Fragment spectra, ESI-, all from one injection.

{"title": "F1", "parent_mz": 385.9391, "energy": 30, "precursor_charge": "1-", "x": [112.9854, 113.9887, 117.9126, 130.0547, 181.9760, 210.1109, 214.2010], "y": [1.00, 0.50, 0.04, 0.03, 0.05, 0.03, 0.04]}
Likely inorganic or metal-containing ion. (p = 0.80). Retention time: 16.7 min.

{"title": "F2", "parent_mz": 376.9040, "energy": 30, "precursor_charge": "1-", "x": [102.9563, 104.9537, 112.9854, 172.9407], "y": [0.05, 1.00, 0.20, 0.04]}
Likely inorganic or metal-containing ion. (p = 0.80). Retention time: 16.7 min.

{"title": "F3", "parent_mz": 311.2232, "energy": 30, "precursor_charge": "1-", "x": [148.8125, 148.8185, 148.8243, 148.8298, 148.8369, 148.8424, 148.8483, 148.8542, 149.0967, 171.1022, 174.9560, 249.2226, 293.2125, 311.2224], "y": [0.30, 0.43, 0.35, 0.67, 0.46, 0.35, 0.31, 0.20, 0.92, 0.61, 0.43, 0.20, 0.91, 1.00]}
Tentative composition C18H31O4-. Retention time: 16.7 min.

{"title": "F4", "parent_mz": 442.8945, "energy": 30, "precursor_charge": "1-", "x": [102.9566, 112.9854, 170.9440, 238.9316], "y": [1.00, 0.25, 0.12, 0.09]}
Likely inorganic or metal-containing ion. (p = 0.80). Retention time: 16.7 min.

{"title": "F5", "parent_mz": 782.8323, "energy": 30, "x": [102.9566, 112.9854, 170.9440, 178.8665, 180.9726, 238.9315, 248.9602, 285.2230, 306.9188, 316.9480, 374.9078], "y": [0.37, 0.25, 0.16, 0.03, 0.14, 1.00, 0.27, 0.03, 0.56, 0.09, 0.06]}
Probably not a sample metabolite as such: salt cluster ion, C11H11O22ClNa11-. (p = 0.92). Retention time: 16.7 min.

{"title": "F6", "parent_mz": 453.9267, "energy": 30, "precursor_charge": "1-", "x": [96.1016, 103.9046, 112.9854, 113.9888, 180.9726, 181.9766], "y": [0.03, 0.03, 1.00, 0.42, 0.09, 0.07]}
Likely inorganic or metal-containing ion. (p = 0.80). Retention time: 16.7 min.

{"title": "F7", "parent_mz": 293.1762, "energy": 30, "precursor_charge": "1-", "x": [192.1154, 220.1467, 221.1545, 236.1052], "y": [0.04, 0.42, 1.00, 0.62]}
Candidate ion formulas, none certain: C17H25O4- 0.87. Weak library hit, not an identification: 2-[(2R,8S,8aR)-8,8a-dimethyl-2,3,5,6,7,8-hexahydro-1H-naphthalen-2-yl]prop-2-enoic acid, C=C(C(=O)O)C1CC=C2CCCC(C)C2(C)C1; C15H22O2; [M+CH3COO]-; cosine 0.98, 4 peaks. Retention time: 16.7 min.

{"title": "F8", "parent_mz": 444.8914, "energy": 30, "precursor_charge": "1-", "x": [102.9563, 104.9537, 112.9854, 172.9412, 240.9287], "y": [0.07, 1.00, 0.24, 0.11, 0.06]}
Likely inorganic or metal-containing ion. (p = 0.80). Retention time: 16.7 min.

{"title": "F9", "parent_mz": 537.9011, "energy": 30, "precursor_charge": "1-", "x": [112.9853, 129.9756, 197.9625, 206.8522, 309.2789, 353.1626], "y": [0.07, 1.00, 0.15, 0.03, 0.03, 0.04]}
Likely inorganic or metal-containing ion. (p = 0.80). Retention time: 16.7 min.

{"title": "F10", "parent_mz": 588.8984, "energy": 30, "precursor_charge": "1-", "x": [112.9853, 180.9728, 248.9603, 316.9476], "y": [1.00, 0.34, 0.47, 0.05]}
Likely inorganic or metal-containing ion. (p = 0.80). Retention time: 16.7 min.

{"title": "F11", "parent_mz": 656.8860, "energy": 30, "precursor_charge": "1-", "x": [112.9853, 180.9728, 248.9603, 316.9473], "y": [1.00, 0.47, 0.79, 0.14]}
Likely inorganic or metal-containing ion. (p = 0.80). Retention time: 16.7 min.

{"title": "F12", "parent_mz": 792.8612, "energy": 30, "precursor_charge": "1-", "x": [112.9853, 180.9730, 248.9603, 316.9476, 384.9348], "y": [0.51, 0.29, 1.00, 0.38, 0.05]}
Probably not a sample metabolite as such: salt cluster ion, C12H8O20F6Na9-. (p = 0.64). Retention time: 16.7 min.

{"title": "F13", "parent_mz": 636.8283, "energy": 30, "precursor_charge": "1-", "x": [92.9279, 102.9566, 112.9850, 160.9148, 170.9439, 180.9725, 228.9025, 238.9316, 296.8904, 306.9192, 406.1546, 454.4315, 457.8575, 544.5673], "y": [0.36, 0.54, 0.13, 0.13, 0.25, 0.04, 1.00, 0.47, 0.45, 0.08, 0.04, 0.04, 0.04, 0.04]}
Likely inorganic or metal-containing ion. (p = 0.80). Retention time: 16.7 min.

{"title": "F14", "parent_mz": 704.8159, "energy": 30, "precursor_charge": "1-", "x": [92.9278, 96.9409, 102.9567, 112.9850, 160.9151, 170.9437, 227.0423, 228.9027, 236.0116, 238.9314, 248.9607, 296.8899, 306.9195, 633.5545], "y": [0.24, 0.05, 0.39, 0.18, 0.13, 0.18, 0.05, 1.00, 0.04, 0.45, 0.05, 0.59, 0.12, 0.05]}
Probably not a sample metabolite as such: salt cluster ion, C9H9O18Cl2Na10-. (p = 0.92). Retention time: 16.7 min.

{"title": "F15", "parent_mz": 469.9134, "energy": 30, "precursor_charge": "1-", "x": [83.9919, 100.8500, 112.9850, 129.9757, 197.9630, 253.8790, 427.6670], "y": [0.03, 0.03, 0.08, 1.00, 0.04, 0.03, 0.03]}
Probably not a sample metabolite as such: salt cluster ion, C6H6NO15Na6-. (p = 0.76). Retention time: 16.7 min.

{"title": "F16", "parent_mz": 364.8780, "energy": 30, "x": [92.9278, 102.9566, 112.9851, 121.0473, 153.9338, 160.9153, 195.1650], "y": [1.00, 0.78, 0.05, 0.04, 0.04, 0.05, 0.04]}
Likely inorganic or metal-containing ion. (p = 0.80). Retention time: 16.7 min.

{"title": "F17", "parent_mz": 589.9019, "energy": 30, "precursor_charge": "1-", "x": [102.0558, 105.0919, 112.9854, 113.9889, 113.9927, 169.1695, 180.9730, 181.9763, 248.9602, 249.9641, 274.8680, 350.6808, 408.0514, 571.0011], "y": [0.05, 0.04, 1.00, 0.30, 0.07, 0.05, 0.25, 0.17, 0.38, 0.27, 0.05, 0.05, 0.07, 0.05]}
Likely inorganic or metal-containing ion. (p = 0.80). Retention time: 16.7 min.

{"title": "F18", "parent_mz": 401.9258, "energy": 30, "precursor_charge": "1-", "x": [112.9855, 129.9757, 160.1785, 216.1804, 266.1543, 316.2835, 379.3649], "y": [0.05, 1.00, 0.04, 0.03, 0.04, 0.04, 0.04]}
Likely inorganic or metal-containing ion. A better scan would help confirm this. (p = 0.78). Retention time: 16.7 min.

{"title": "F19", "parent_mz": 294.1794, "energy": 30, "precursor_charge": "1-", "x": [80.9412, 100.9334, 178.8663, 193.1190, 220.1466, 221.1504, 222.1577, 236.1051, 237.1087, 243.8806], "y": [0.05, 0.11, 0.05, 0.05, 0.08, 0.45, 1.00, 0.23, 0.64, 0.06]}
The ion is C17H25O4-. What was isolated is the M+1 isotope of that ion. Retention time: 16.8 min.

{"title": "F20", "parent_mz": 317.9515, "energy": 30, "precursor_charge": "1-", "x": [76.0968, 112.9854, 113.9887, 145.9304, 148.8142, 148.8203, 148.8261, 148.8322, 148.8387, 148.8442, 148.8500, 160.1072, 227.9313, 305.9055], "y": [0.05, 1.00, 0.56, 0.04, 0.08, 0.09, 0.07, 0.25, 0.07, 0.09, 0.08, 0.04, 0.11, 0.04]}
Likely inorganic or metal-containing ion. (p = 0.80). Retention time: 16.8 min.

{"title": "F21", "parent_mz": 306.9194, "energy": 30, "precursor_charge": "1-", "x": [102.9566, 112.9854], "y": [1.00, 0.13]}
Probably not a sample metabolite as such: salt cluster ion, C4H4O8ClNa4-. (p = 0.97). Retention time: 16.8 min.

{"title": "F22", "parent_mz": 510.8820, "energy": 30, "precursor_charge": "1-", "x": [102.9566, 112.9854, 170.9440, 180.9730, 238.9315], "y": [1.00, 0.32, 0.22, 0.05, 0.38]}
Likely inorganic or metal-containing ion. (p = 0.80). Retention time: 16.8 min.

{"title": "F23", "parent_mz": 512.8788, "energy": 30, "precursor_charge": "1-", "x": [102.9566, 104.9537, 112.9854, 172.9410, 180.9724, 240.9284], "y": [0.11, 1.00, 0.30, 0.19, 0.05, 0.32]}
Likely inorganic or metal-containing ion. (p = 0.80). Retention time: 16.8 min.

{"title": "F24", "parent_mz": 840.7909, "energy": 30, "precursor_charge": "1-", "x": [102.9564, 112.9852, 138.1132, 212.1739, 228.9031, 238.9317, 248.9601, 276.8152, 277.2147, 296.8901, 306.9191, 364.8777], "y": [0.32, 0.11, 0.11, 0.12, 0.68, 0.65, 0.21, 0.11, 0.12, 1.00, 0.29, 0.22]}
Probably not a sample metabolite as such: salt cluster ion, C11H11O22Cl2Na12-. (p = 0.87). Retention time: 16.8 min.

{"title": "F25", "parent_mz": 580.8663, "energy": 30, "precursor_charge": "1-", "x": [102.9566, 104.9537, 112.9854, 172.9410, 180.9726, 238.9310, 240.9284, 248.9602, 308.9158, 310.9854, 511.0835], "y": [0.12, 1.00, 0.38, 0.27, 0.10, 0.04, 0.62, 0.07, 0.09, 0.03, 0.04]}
Likely inorganic or metal-containing ion. (p = 0.80). Retention time: 16.8 min.

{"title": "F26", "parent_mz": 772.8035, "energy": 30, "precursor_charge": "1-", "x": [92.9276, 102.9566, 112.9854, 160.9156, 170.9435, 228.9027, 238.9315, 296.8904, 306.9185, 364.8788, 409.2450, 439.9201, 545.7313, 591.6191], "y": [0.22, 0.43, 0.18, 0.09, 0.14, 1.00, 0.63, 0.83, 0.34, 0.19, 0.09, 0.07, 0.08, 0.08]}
Probably not a sample metabolite as such: salt cluster ion, C10H10O20Cl2Na11-. (p = 0.85). Retention time: 16.8 min.

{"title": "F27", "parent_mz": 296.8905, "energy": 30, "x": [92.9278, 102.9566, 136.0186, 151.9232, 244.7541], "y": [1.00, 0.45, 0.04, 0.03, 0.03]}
Probably not a sample metabolite as such: salt cluster ion, C3H3O6Cl2Na4-. A better scan would help confirm this. (p = 0.93). Retention time: 16.8 min.

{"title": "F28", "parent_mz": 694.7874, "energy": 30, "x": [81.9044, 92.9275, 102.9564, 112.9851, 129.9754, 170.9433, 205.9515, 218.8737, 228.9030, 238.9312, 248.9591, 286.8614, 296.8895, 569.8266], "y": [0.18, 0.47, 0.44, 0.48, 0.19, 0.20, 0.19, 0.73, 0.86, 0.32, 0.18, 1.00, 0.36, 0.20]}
Likely inorganic or metal-containing ion. (p = 0.80). Retention time: 16.8 min.

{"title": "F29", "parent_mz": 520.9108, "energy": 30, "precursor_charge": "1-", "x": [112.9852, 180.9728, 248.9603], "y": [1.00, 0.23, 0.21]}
Likely inorganic or metal-containing ion. (p = 0.80). Retention time: 16.8 min.

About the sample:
Organism or sample type: Helicoverpa armigera
Acquired on: Thermo Fusion Tribrid Orbitrap
Study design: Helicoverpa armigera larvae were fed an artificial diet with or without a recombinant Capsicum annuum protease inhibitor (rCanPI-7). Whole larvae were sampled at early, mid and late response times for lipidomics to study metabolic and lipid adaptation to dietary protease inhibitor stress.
Time: early response (0.5-6 h)
Medium: artificial diet
Method: negative mode
Material: whole larvae
Treatment: artificial diet (control)
Project: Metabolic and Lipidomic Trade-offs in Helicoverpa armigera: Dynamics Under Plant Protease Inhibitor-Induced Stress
